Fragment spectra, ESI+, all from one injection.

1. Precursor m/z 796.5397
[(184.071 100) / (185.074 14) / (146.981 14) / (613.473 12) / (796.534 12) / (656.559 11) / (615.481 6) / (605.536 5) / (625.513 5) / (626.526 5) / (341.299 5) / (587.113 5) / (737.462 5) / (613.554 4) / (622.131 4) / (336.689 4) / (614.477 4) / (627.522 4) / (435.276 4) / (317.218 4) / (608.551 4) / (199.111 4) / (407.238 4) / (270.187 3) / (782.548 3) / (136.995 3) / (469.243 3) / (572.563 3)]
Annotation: A weak lead: PC 36:5;O, C44H78NO9P, [M+H]+. A better scan would help confirm this. Confidence 0.59. Eluted at 601 s.
Annotated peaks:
  656.559 C42H74NO4+ (loss of C2H5O5P)
  613.554 C41H73O3+ (loss of C3H6NO6P)
  184.071 C5H15NO4P+

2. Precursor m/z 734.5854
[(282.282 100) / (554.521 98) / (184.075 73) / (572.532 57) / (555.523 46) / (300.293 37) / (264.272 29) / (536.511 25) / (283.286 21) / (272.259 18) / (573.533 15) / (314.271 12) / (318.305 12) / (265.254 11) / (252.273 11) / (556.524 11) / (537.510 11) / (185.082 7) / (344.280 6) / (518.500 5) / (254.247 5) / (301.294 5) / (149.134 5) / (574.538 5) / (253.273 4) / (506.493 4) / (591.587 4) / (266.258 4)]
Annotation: Losses from the precursor: C6H10O5 to 572.532, C6H12O6 to 554.521. Eluted at 628 s.

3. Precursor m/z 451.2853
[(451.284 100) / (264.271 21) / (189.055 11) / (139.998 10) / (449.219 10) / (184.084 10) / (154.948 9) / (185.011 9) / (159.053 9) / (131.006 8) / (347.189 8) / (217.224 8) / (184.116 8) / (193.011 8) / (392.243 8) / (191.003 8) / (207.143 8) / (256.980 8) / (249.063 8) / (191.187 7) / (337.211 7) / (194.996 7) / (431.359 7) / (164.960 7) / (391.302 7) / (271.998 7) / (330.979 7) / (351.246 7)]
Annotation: Ion formula probably C22H44O7P+. A better scan would help confirm this. Eluted at 632 s.

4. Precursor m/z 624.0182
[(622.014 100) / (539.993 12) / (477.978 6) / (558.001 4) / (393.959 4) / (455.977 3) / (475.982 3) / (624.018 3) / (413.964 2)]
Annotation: Likely inorganic or metal-containing ion. Confidence 0.80. Eluted at 634 s.

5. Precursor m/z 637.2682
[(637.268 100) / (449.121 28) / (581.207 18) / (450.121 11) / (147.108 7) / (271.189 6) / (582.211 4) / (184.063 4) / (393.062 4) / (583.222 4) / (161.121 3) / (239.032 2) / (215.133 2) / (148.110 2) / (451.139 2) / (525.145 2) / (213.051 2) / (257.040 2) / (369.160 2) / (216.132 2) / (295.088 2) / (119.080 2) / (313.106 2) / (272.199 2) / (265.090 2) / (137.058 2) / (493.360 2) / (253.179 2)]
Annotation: Losses from the precursor: C4H8 to 581.207. Low-mass fragments fit 119.080 C4H11N2O2+. Eluted at 638 s.

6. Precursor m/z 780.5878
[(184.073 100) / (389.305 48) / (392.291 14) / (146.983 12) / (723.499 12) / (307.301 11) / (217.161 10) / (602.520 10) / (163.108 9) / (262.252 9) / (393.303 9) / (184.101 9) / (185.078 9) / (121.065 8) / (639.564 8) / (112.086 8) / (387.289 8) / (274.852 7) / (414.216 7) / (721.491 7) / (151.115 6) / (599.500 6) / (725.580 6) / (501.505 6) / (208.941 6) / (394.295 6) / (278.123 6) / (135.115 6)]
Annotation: Ion formula probably C45H83NO7P+. Likely class: Glycerophospholipids. Confidence 0.76. Eluted at 659 s.
Annotated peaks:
  725.580 C43H82O6P+ (loss of C2HNO)
  599.500 C39H67O4+ (loss of C6H16NO3P)
  501.505 C35H65O+
  394.295 C23H40NO4+
  389.305 C25H41O3+
  387.289 C25H39O3+
  307.301 C21H39O+
  262.252 C18H32N+
  146.983 C4H4O4P+
  135.115 C10H15+
  121.065 C8H9O+

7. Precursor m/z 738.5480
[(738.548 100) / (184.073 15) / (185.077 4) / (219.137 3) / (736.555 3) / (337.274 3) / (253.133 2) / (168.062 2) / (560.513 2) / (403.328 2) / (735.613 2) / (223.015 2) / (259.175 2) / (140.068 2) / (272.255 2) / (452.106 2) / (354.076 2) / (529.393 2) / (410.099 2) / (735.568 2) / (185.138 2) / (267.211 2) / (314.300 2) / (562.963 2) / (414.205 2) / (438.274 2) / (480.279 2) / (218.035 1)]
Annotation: A weak lead: PC O-34:5, C42H76NO7P, [M+H]+. A better scan would help confirm this. Confidence 0.61. Eluted at 662 s.
Annotated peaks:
  738.548 precursor
  438.274 C24H41NO4P+
  414.205 C20H33NO6P+
  337.274 C21H37O3+
  272.255 C16H34NO2+
  267.211 C20H27+
  219.137 C14H19O2+
  184.073 C5H15NO4P+

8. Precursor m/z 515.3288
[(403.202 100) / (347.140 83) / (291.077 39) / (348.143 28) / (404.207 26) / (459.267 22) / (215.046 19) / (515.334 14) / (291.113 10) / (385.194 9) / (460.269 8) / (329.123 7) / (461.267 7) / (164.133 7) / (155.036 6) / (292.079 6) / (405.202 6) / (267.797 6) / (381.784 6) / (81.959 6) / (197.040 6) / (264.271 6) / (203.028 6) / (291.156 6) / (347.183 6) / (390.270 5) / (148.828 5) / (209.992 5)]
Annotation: Likely formula C31H47O4P ([M+H]+, ion C31H48O4P+). Confidence 0.85. Eluted at 666 s.
Ranked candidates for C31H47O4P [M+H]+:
  0.06 CC(=O)CP(=O)(Oc1ccc(C(C)(C)C)cc1C(C)(C)C)Oc1ccc(C(C)(C)C)cc1C(C)(C)C (in silico)
  0.06 CC(C)(C)c1cc2c(c(C(C)(C)C)c1)OP(=O)(O)Oc1c(cc(C(C)(C)C)cc1C(C)(C)C)CCC2
  0.88 other
Annotated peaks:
  459.267 C27H40O4P+ (loss of C4H8)
  403.202 C23H32O4P+ (loss of C8H16)
  385.194 C23H30O3P+ (loss of C8H18O)
  347.140 C19H24O4P+ (loss of C12H24)
  291.113 C16H20O3P+
  291.077 C15H16O4P+

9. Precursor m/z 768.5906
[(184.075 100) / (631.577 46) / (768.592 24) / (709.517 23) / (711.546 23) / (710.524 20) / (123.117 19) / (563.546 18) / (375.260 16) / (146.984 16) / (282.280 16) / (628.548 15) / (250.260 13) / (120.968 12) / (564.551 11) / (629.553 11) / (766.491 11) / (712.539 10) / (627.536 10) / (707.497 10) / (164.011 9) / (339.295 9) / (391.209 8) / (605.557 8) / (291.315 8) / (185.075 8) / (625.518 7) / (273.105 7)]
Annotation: A weak lead: PC O-36:4, C44H83NO7P, [M]+. Confidence 0.67. Eluted at 678 s.
Annotated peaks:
  768.592 precursor
  709.517 C41H74O7P+ (loss of C3H9N)
  631.577 C38H80O4P+ (loss of C6H3NO3)
  629.553 C41H73O4+ (loss of C3H10NO3P)
  627.536 C41H71O4+ (loss of C3H12NO3P)
  564.551 C40H70N+
  282.280 C18H36NO+
  184.075 C12H10NO+
  146.984 C4H4O4P+
  123.117 C9H15+
  120.968 C2H2O4P+

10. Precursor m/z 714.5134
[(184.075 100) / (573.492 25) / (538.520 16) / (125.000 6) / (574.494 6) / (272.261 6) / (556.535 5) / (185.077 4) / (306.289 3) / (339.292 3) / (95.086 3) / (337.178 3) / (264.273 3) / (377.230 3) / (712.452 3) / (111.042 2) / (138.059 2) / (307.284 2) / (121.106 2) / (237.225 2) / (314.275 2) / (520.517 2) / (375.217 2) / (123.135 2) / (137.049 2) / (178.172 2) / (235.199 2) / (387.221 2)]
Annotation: Ion formula probably C39H73NO8P+. A better scan would help confirm this. Confidence 0.84. Eluted at 679 s.
Annotated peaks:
  538.520 C34H68NO3+ (loss of C5H5O5P)
  184.075 C12H10NO+
  125.000 C2H6O4P+

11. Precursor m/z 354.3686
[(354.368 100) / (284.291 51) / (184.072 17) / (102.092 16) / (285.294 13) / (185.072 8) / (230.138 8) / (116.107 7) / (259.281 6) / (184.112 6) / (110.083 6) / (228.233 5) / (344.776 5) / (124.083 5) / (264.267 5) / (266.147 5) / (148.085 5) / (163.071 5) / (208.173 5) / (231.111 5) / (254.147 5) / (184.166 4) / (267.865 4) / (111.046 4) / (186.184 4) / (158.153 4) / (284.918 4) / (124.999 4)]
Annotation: No confident match or formula. Eluted at 685 s.

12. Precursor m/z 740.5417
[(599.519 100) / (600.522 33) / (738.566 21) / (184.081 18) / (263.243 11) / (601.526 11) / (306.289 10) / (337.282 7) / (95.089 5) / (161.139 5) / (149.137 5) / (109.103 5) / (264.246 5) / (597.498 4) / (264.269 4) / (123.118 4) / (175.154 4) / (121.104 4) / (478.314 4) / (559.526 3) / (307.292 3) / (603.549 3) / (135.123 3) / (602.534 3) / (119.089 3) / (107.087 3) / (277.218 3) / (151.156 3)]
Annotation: Losses from the precursor: C2H8NO4P to 599.519. Low-mass fragments fit 161.139 C6H17N4O+. Eluted at 691 s.

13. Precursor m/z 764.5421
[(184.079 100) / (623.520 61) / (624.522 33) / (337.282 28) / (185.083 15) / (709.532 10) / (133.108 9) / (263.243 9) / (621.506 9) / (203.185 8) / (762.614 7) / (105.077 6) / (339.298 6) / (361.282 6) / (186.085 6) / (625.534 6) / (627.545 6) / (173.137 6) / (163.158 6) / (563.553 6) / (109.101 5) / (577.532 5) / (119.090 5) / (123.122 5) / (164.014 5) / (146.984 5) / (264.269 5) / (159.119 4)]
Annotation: Losses from the precursor: C2H8NO4P to 623.520. Low-mass fragments fit 109.101 C8H13+. Eluted at 691 s.

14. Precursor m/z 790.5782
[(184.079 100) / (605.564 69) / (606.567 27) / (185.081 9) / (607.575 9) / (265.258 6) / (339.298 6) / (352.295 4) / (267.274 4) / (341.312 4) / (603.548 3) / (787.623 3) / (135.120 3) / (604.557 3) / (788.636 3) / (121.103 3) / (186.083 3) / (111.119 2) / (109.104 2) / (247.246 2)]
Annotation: Ion formula probably C44H82NNaO7P+. Another ion of the same compound would help confirm this. Eluted at 695 s.

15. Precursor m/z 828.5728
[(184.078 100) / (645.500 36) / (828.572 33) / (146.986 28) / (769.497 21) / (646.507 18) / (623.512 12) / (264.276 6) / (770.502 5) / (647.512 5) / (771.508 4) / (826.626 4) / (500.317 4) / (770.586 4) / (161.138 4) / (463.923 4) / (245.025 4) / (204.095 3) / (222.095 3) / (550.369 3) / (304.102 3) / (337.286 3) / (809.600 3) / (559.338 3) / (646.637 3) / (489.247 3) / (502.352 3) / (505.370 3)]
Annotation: Ion formula probably C43H84NNaO10P+. Another ion of the same compound would help confirm this. Confidence 0.56. Eluted at 698 s.
Annotated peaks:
  828.572 precursor
  771.508 C40H77NaO10P+ (loss of C3H7N)
  769.497 C40H75NaO10P+ (loss of C3H9N)

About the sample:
Species: Homo sapiens
Mass spectrometer: maXis
Study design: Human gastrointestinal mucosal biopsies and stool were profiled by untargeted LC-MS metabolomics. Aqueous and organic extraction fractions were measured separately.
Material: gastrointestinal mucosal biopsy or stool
Method: organic extract, maXis
Study: Human dataset
Keywords: Human, Gastrointestinal tract
MassIVE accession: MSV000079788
